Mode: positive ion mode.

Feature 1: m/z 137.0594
20-100%:
137.0596 [C8H9O2+ (precursor)]
5-20%:
122.0364 [C7H6O2+•], 110.0603, 109.1013, 109.0650 [C7H9O+], 95.0858, 93.0703 [C7H9+], 91.0546 [C7H7+], 81.0702 [C6H9+], 67.0548 [C5H7+]
0-5%:
120.0443, 119.0857, 119.0495 [C8H7O+], 118.0649, 110.0350, 96.0447, 95.0494 [C6H7O+], 94.0737, 94.0414 [C6H6O+•], 92.0580, 82.0654, 81.0339 [C5H5O+], 79.0547 [C6H7+], 69.0705, 69.0343 [C4H5O+], 57.0706, 55.0549 [C4H7+], 55.0185 [C3H3O+]
Interpretation: Likely formula C8H8O2 ([M+H]+, ion C8H9O2+). Elutes at 10.2 min.

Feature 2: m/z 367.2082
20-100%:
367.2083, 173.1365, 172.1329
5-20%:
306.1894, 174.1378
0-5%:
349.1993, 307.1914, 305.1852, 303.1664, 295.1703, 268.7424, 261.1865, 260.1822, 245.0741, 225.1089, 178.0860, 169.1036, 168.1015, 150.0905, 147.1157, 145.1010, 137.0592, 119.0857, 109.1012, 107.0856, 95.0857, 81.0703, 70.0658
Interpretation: Best ion formula, uncertain: C18H32NaO6+. This spectrum alone may not be enough to confirm it. Elutes at 10.2 min.

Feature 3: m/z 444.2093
20-100%:
444.2132 [C21H31N3NaO6+ (precursor)], 400.1836 [C19H27N3NaO5+], 301.1516 [C15H22N2NaO3+], 253.1154 [C10H18N2NaO4+]
5-20%:
297.1416 [C12H22N2NaO5+], 267.1694 [C14H23N2O3+], 251.1352, 250.1424, 207.1099 [C9H16N2NaO2+], 188.0681 [C9H11NNaO2+], 177.0547 [C10H9O3+], 132.0765 [C4H10N3O2+], 72.0815 [C4H10N+]
0-5%:
401.1901, 369.1801, 356.1599 [C19H22N3O4+], 302.1557, 279.1309, 248.0652, 235.1067, 228.1600, 184.0589, 160.0968, 138.0531, 137.0603 [C8H9O2+], 86.0971, 84.0816, 70.0658
Interpretation: Likely formula C21H31N3O6 ([M+Na]+, ion C21H31N3NaO6+). Likely class: Carboxylic acids and derivatives. Another ion of the same compound would help confirm this. Elutes at 10.2 min.

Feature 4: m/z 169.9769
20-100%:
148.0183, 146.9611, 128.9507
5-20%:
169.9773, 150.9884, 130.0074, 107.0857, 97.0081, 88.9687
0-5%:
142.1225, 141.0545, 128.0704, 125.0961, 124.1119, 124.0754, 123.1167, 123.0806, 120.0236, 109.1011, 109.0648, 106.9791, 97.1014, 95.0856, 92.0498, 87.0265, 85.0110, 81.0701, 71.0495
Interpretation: Probably not a sample metabolite as such: iron adduct ion, FeC4H6N2O2+. Elutes at 10.2 min.

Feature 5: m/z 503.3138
20-100%:
450.2665 [C25H40NO4S+], 325.2519 [C23H33O+], 307.2414, 283.2414, 126.0219 [C2H8NO3S+]
5-20%:
300.1258 [C14H22NO4S+], 288.1256 [C13H22NO4S+], 274.1098, 201.1633 [C15H21+], 175.1479 [C13H19+], 161.1320 [C12H17+]
0-5%:
451.2706, 368.1888, 343.2638, 340.1559, 302.1420, 286.1102, 265.1950, 248.0941, 215.1785, 215.1428, 199.1476, 163.1480, 149.1322 [C11H17+], 147.1167 [C11H15+], 135.1166, 121.1011, 50.0302
Interpretation: [M+NH4]+ of C25H43NO6S; probably CC(CC(=O)NCCS(=O)(=O)O)C1CCC2C3C(O)CC4CC(O)CCC4(C)C3CCC12C or a near isomer. Elutes at 10.2 min.
Possible structures for C25H43NO6S [M+NH4]+ (probability): CC(CC(=O)NCCS(=O)(=O)O)C1CCC2C3C(O)CC4CC(O)CCC4(C)C3CCC12C 0.29 | CC(CC(=O)NCCS(=O)(=O)O)C1CCC2C1C(C)CC1C2C(O)CC2CC(O)CCC21C 0.08 | other 0.63

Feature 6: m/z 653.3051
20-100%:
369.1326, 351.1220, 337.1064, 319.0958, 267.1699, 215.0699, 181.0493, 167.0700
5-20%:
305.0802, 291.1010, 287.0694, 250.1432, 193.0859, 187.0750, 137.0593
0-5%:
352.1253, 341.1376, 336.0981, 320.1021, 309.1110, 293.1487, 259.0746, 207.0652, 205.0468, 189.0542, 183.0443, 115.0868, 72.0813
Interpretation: Tentative formulas, best first: C35H45N2O10+ (score 0.20, explains 93%). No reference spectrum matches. Elutes at 10.2 min.

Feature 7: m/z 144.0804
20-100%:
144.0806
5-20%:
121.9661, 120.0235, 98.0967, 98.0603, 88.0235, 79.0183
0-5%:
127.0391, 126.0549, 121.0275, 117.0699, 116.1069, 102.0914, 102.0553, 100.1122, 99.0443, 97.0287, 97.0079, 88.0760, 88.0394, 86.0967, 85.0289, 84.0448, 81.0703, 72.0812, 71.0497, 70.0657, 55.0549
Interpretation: Best ion formula, uncertain: C10H10N+. This spectrum alone may not be enough to confirm it. Elutes at 10.2 min.

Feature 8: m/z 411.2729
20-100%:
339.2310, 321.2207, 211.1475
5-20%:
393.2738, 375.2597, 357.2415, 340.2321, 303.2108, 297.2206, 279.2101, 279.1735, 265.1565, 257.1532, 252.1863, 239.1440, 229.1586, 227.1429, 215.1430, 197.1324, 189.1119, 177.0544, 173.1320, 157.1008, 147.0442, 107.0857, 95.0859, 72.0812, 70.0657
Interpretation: Neutral losses: 3 H2O to 357.2415. Small ions: 173.1320 C13H17+, 157.1008 C12H13+, 107.0857 C8H11+, 95.0859 C7H11+, 72.0812 C4H10N+. No formula scored well. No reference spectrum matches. Elutes at 10.3 min.

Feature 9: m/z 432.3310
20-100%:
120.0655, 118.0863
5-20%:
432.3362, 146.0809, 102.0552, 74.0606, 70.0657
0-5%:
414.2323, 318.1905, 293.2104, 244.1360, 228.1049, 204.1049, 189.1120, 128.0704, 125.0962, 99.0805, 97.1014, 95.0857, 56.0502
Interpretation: Tentative formulas, best first: C23H46NO6+ (score 0.71, explains 67%). Under C23H46NO6+: fragments: 146.0809 C6H12NO3+, 120.0655 C4H10NO3+, 118.0863 C5H12NO2+, 102.0552 C4H8NO2+, 74.0606 C3H8NO+, 70.0657 C4H8N+. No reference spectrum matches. Elutes at 10.3 min.

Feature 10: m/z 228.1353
20-100%:
183.0779 [C6H16O4P+], 181.9506, 163.9400, 155.0466 [C4H12O4P+], 146.9611, 127.0154 [C2H8O4P+], 98.9845 [H4O4P+]
5-20%:
204.9663, 186.9562, 182.1543, 173.1485, 163.9642, 141.0003, 134.9621, 128.9509, 123.9452, 119.9751, 109.1011 [C8H13+], 99.0807 [C6H11O+], 95.0857 [C7H11+], 83.0859 [C6H11+], 55.9351
0-5%:
196.1505, 181.9751, 172.0427, 153.9564, 100.1123, 71.0861 [C5H11+]
Interpretation: Best ion formula, uncertain: C8H23NO4P+. This spectrum alone may not be enough to confirm it. Elutes at 10.3 min.
Possible structures for C8H19O4P [M+NH4]+ (probability): butyl diethyl phosphate, CCCCOP(=O)(OCC)OCC 0.29 | other 0.71

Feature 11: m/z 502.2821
20-100%:
448.2506 [C25H38NO4S+], 323.2362 [C23H31O+], 295.2413 [C22H31+], 126.0219 [C2H8NO3S+]
5-20%:
466.2602, 341.2468 [C23H33O2+], 313.2517 [C22H33O+], 305.2253, 298.1100 [C14H20NO4S+], 286.1100 [C13H20NO4S+], 281.2255, 262.0741 [C10H16NO5S+], 255.2107 [C19H27+], 215.1789 [C16H23+], 213.1633 [C16H21+], 201.1638 [C15H21+], 199.1478 [C15H19+], 175.1477 [C13H19+], 163.1478 [C12H19+], 161.1321 [C12H17+], 161.0957 [C11H13O+], 159.1164 [C12H15+], 149.1321 [C11H17+], 147.1167 [C11H15+], 135.1167 [C10H15+], 121.1013 [C9H13+], 95.0858 [C7H11+], 81.0701 [C6H9+]
Interpretation: Likely formula C25H43NO7S ([M+H]+, ion C25H44NO7S+). Likely class: Steroids and steroid derivatives. Elutes at 10.3 min.
Possible structures for C25H43NO7S [M+H]+ (probability): CC(CC(=O)NCCS(=O)(=O)O)C1CCC2C3C(O)C(O)C4CC(O)CCC4(C)C3CCC12C (in silico) 0.12 | other 0.88

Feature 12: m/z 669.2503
20-100%:
444.1749 [C22H29NaO8+•], 189.0520 [C9H10NaO3+]
5-20%:
669.2502 [C33H42NaO13+ (precursor)], 445.1809, 429.1513 [C21H26NaO8+], 356.1221, 205.0470 [C9H10NaO4+], 190.0597 [C9H11NaO3+•]
0-5%:
639.2409, 443.1659, 442.1590, 426.1632, 277.1041, 263.0884, 261.0726, 207.0624, 177.0542, 111.0416
Interpretation: Likely formula C33H42O13 ([M+Na]+, ion C33H42NaO13+). Another ion of the same compound would help confirm this. Elutes at 10.3 min.

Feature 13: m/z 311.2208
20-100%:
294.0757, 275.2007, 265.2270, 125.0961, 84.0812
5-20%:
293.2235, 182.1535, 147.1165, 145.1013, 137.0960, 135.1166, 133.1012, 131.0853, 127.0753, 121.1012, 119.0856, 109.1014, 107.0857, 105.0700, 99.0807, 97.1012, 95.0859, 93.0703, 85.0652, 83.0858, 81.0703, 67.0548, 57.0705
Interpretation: Neutral losses: 2 H2O to 275.2007. Small ions: 147.1165 C11H15+, 137.0960 C9H13O+, 135.1166 C10H15+, 133.1012 C10H13+, 127.0753 C7H11O2+, 125.0961 C8H13O+, 121.1012 C9H13+, 119.0856 C9H11+, 109.1014 C8H13+, 107.0857 C8H11+, 105.0700 C8H9+, 99.0807 C6H11O+, 97.1012 C7H13+, 95.0859 C7H11+, 93.0703 C7H9+, 85.0652 C5H9O+, 84.0812 C5H10N+, 83.0858 C6H11+, 81.0703 C6H9+. Possible markers: 84.0812 (lysine or pipecolate immonium). No formula scored well. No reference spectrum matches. Elutes at 10.3 min.

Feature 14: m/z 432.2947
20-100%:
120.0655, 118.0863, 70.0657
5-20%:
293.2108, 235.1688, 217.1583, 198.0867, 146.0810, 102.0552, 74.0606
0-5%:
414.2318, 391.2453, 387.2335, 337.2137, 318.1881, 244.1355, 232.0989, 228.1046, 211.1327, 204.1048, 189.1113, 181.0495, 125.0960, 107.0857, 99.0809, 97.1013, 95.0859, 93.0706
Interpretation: Small ions: 146.0810 C6H12NO3+, 120.0655 C4H10NO3+, 118.0863 C5H12NO2+, 102.0552 C4H8NO2+. No formula scored well. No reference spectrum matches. Elutes at 10.3 min.

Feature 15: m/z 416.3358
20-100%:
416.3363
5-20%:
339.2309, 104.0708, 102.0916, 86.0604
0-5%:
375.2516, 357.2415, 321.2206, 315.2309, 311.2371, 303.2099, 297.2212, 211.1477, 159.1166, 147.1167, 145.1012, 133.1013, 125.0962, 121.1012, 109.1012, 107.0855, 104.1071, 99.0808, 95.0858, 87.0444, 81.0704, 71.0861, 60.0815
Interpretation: Small ions: 159.1166 C12H15+, 147.1167 C11H15+, 145.1012 C11H13+, 133.1013 C10H13+, 125.0962 C8H13O+, 121.1012 C9H13+, 109.1012 C8H13+, 107.0855 C8H11+, 104.1071 C5H14NO+, 104.0708 C4H10NO2+, 102.0916 C5H12NO+, 99.0808 C6H11O+, 95.0858 C7H11+, 87.0444 C4H7O2+, 86.0604 C4H8NO+. No formula scored well. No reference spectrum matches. Elutes at 10.3 min.

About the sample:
Species: Mus musculus
Run details: treatment: high-fat diet
Dataset: The effect of Hyperoside in High-fat Fed mus on Metabolism
Tags: hyperin, intestinal flora, transcriptomics, metabolomics
Repository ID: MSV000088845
